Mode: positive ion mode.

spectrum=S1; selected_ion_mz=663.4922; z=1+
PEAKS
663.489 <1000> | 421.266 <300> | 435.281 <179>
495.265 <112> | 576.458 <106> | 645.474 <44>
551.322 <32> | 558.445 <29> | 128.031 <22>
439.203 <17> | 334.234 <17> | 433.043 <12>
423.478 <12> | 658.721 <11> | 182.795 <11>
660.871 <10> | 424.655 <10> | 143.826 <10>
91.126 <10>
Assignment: Tentatively Topostin D (D640), CCCCCCCCCCCCCC(CC(=O)NCC(=O)NC(CO)C(=O)O)OC(=O)CCCCCCCCCCCC(C)C or a related isomer (C36H68N2O7, [M+Na]+). Likely class: Carboxylic acids and derivatives. A better scan would help confirm this. Retention time: 12.5 min.
Fragment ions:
128.031 = C3H7NNaO3+
334.234 = C18H33NNaO3+
421.266 = C21H38N2NaO5+
435.281 = C22H40N2NaO5+
576.458 = C33H63NNaO5+
663.489 = C36H68N2NaO7+ precursor
Structure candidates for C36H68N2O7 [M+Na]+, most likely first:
CC(C)CCCCCCCCCCCC(=O)OC(CCCCCCCCCCC(C)C)CC(=O)NCC(=O)NC(CO)C(=O)O 0.20
CC(C)CCCCCCCCCCCC(CC(=O)NCC(=O)NC(CO)C(=O)O)OC(=O)CCCCCCCCCCC(C)C (in silico) 0.11
CCCCCCCCCCCCCC(=O)OC(CCCCCCCC)CCCCCCCC(=O)NCC(=O)NC(CO)C(=O)O 0.08
Topostin D (D640), CCCCCCCCCCCCCC(CC(=O)NCC(=O)NC(CO)C(=O)O)OC(=O)CCCCCCCCCCCC(C)C 0.04
not listed 0.57

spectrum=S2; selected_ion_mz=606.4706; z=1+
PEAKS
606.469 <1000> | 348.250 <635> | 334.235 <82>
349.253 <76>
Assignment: Best ion formula, uncertain: C34H65NNaO6+. Retention time: 12.5 min.
Fragment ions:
334.235 = C18H33NNaO3+
348.250 = C19H35NNaO3+
606.469 = C34H65NNaO6+ precursor

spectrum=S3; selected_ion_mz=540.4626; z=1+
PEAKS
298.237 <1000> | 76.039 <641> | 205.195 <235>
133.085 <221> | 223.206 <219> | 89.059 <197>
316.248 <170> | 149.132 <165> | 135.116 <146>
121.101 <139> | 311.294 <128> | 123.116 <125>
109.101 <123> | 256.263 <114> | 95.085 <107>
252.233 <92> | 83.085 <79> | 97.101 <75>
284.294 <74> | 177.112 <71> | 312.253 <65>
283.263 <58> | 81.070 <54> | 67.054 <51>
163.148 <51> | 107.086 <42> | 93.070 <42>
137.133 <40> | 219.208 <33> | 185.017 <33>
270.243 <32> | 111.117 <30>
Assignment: Tentatively CC(C)CCCCCCCCCCCC(=O)OC(CCCCCCCCCC(C)C)CC(=O)NCC(=O)O or a related isomer (C32H61NO5, [M+H]+). Likely class: Carboxylic acids and derivatives. Retention time: 12.5 min.
Fragment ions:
67.054 = C5H7+
76.039 = C2H6NO2+
81.070 = C6H9+
83.085 = C6H11+
93.070 = C7H9+
95.085 = C7H11+
97.101 = C7H13+
107.086 = C8H11+
109.101 = C8H13+
121.101 = C9H13+
123.116 = C9H15+
135.116 = C10H15+
149.132 = C11H17+
163.148 = C12H19+
205.195 = C15H25+
223.206 = C15H27O+
256.263 = C16H34NO+
283.263 = C18H35O2+
284.294 = C18H38NO+
298.237 = C17H32NO3+
311.294 = C20H39O2+
312.253 = C18H34NO3+
316.248 = C17H34NO4+
Structure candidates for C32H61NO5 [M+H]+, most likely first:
CC(C)CCCCCCCCCCCC(=O)OC(CCCCCCCCCC(C)C)CC(=O)NCC(=O)O 0.34
2-(8-pentadecanoyloxypentadecanoylamino)acetic acid, CCCCCCCCCCCCCCC(=O)OC(CCCCCCC)CCCCCCC(=O)NCC(=O)O 0.12
not listed 0.54

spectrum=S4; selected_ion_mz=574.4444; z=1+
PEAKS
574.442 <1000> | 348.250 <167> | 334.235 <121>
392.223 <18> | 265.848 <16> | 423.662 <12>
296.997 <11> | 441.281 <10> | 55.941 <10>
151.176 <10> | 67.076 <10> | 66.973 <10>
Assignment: Tentatively CCCCC=CCCCCCCCC(=O)OC(CCCCCCCC)CCCCCCCC(=O)NCC(=O)O or a related isomer (C33H61NO5, [M+Na]+). Likely class: Carboxylic acids and derivatives. A better scan would help confirm this. Retention time: 12.7 min.
Fragment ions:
334.235 = C18H33NNaO3+
348.250 = C19H35NNaO3+
574.442 = C33H61NNaO5+ precursor
Structure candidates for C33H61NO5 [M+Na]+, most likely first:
CCCCC=CCCCCCCCC(=O)OC(CCCCCCCC)CCCCCCCC(=O)NCC(=O)O 0.18
CC(C)CCCCCCC=CCCC(=O)OC(CCCCCCCCCCCC(C)C)CC(=O)NCC(=O)O (in silico) 0.07
not listed 0.75

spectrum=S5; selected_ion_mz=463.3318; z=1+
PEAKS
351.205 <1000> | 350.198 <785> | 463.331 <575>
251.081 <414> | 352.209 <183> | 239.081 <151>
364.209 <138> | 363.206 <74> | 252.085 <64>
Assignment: Tentatively 1,4-bis(octylamino)anthracene-9,10-dione, CCCCCCCCNc1ccc(NCCCCCCCC)c2c1C(=O)c1ccccc1C2=O or a related isomer (C30H42N2O2, [M+H]+). Likely class: Anthracenes. Retention time: 12.8 min.
Fragment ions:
239.081 = C14H11N2O2+
251.081 = C15H11N2O2+
350.198 = C22H26N2O2+•
351.205 = C22H27N2O2+
363.206 = C23H27N2O2+
463.331 = C30H43N2O2+ precursor
Structure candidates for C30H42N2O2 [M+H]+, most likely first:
1,4-bis(octylamino)anthracene-9,10-dione, CCCCCCCCNc1ccc(NCCCCCCCC)c2c1C(=O)c1ccccc1C2=O 0.26
1,4-bis(2-ethylhexylamino)anthracene-9,10-dione, CCCCC(CC)CNc1ccc(NCC(CC)CCCC)c2c1C(=O)c1ccccc1C2=O 0.26
not listed 0.48

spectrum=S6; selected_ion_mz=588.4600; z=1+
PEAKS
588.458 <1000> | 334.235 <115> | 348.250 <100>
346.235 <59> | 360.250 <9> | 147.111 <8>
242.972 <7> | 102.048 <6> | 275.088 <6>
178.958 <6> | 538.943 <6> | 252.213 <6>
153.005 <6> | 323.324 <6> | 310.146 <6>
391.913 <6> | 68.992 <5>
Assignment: Tentatively CCCCCC=CCCCCCCCC(=O)OC(CCCCCCCC)CCCCCCCC(=O)NCC(=O)O or a related isomer (C34H63NO5, [M+Na]+). Likely class: Carboxylic acids and derivatives. A better scan would help confirm this. Retention time: 12.9 min.
Fragment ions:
334.235 = C18H33NNaO3+
346.235 = C19H33NNaO3+
348.250 = C19H35NNaO3+
360.250 = C20H35NNaO3+
588.458 = C34H63NNaO5+ precursor
Structure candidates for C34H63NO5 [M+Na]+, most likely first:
CC(C)CCCCCCCC=CCCC(=O)OC(CCCCCCCCCCCC(C)C)CC(=O)NCC(=O)O 0.17
CCCCCC=CCCCCCCCC(=O)OC(CCCCCCCC)CCCCCCCC(=O)NCC(=O)O 0.16
CCCCCC=CCCCCCCCC(=O)OC(CCCCCCCCC)CCCCCCC(=O)NCC(=O)O (in silico) 0.03
not listed 0.64

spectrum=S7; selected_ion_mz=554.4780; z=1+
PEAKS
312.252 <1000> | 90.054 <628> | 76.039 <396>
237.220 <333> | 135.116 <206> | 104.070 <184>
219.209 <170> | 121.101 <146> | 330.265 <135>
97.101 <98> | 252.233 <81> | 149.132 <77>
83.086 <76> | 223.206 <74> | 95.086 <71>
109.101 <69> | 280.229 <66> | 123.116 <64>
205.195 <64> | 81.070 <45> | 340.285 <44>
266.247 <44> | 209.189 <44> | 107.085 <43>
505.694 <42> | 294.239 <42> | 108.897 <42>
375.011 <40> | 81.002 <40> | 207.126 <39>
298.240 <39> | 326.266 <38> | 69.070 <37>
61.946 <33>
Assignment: Tentatively CC(C)CCCCCCCCCCCC(=O)OC(CCCCCCCCCCC(C)C)CC(=O)NCC(=O)O or a related isomer (C33H63NO5, [M+H]+). Likely class: Carboxylic acids and derivatives. Retention time: 13.1 min.
Fragment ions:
76.039 = C2H6NO2+
81.070 = C6H9+
83.086 = C6H11+
90.054 = C3H8NO2+
95.086 = C7H11+
97.101 = C7H13+
104.070 = C4H10NO2+
107.085 = C8H11+
109.101 = C8H13+
121.101 = C9H13+
123.116 = C9H15+
135.116 = C10H15+
149.132 = C11H17+
205.195 = C15H25+
209.189 = C14H25O+
237.220 = C16H29O+
266.247 = C17H32NO+
312.252 = C18H34NO3+
Structure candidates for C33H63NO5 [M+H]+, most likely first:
Topostin B-553, CCCCCCCCCCCCCC(CC(=O)NCC(=O)O)OC(=O)CCCCCCCCCCCC(C)C 0.10
CC(C)CCCCCCCCCCCC(=O)OC(CCCCCCCCCCC(C)C)CC(=O)NCC(=O)O 0.05
not listed 0.85

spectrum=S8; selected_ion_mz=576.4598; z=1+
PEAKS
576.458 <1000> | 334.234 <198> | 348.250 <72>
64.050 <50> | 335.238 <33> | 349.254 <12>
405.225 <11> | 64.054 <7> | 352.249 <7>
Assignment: C33H63NNaO5+; most likely C33H63NO5 as [M+Na]+. No structure assigned. Likely class: Carboxylic acids and derivatives. A better scan would help confirm this. Retention time: 13.3 min.
Fragment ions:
334.234 = C18H33NNaO3+
348.250 = C19H35NNaO3+
576.458 = C33H63NNaO5+ precursor
Structure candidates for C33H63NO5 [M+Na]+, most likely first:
CC(C)CCCCCCCCCCCC(CC(=O)NCC(=O)O)OC(=O)CCCCCCCCCCC(C)C 0.17
2-(9-tetradecanoyloxyheptadecanoylamino)acetic acid, CCCCCCCCCCCCCC(=O)OC(CCCCCCCC)CCCCCCCC(=O)NCC(=O)O 0.08
CCCCCCCCCCCCCC(=O)OC(CCCCCCCCCCCC(C)C)CC(=O)NCC(=O)O 0.03
not listed 0.72

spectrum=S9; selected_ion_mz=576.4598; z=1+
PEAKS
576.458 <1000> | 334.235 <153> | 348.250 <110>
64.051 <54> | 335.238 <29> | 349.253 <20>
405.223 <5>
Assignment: Likely NAGly 15:0/16:0, CCCCCCCCCCCCCCC(=O)OC(CCCCCCCC)CCCCCCC(=O)NCC(=O)O or a close isomer (C33H63NO5, [M+Na]+). Likely class: Carboxylic acids and derivatives. Retention time: 13.3 min.
Fragment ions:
334.235 = C18H33NNaO3+
348.250 = C19H35NNaO3+
576.458 = C33H63NNaO5+ precursor
Structure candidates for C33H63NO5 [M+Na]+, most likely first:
Topostin B-553, CCCCCCCCCCCCCC(CC(=O)NCC(=O)O)OC(=O)CCCCCCCCCCCC(C)C 0.29
NAGly 15:0/16:0, CCCCCCCCCCCCCCC(=O)OC(CCCCCCCC)CCCCCCC(=O)NCC(=O)O 0.26
CC(C)CCCCCCCCCCCC(=O)OC(CCCCCCCCCCC(C)C)CC(=O)NCC(=O)O 0.08
CC(C)CCCCCCCCCCCC(CC(=O)NCC(=O)O)OC(=O)CCCCCCCCCCC(C)C 0.05
not listed 0.32

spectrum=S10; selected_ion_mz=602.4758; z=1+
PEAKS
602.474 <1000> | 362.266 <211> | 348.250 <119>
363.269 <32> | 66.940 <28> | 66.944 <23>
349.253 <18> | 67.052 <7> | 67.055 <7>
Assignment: Best ion formula, uncertain: C35H65NNaO5+. Retention time: 13.5 min.
Fragment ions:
348.250 = C19H35NNaO3+
362.266 = C20H37NNaO3+
602.474 = C35H65NNaO5+ precursor
Structure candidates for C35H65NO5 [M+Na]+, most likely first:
COC(=O)CNC(=O)CC(CCCCCCCCCCCC(C)C)OC(=O)CCC=CCCCCCCCC(C)C 0.20
not listed 0.80

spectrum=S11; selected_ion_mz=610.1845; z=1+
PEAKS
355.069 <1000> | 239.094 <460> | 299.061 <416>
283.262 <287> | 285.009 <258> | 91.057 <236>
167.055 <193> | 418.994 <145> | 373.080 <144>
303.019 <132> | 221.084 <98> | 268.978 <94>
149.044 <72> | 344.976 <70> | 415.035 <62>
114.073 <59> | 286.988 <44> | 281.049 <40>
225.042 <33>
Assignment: Reads as siloxane background ion. Retention time: 13.7 min.

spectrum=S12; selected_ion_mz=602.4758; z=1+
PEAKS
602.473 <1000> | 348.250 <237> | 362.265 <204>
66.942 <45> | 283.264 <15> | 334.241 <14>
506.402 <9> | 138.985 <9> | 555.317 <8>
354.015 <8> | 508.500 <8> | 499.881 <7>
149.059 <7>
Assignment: Best ion formula, uncertain: C35H65NNaO5+. A better scan would help confirm this. Retention time: 13.8 min.
Fragment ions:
348.250 = C19H35NNaO3+
362.265 = C20H37NNaO3+
602.473 = C35H65NNaO5+ precursor
Structure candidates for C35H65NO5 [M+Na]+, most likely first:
COC(=O)CNC(=O)CC(CCCCCCCCCCCC(C)C)OC(=O)CCC=CCCCCCCCC(C)C 0.31
not listed 0.69

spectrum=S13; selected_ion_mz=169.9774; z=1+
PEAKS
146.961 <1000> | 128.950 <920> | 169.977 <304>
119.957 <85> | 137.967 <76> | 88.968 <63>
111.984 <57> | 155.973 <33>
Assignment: Reads as inorganic or metal-containing ion. Retention time: 14.0 min.

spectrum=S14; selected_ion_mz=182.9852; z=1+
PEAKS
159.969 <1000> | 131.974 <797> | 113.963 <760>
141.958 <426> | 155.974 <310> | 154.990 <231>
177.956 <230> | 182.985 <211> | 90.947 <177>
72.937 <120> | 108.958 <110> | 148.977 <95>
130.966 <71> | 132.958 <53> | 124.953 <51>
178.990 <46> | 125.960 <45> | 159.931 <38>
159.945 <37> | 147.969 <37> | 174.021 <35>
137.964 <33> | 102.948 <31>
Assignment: Reads as inorganic or metal-containing ion. Retention time: 14.0 min.

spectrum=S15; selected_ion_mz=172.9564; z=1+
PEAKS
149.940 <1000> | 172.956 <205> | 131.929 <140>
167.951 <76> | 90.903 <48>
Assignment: Reads as inorganic or metal-containing ion. Retention time: 14.0 min.

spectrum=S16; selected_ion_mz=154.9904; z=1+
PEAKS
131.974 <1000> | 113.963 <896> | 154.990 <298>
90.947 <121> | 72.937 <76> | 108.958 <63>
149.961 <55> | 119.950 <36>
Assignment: Reads as inorganic or metal-containing ion. Retention time: 14.0 min.

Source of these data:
Source given for the study: environmental samples
Mass spectrometer: LTQ Orbitrap Elite
Study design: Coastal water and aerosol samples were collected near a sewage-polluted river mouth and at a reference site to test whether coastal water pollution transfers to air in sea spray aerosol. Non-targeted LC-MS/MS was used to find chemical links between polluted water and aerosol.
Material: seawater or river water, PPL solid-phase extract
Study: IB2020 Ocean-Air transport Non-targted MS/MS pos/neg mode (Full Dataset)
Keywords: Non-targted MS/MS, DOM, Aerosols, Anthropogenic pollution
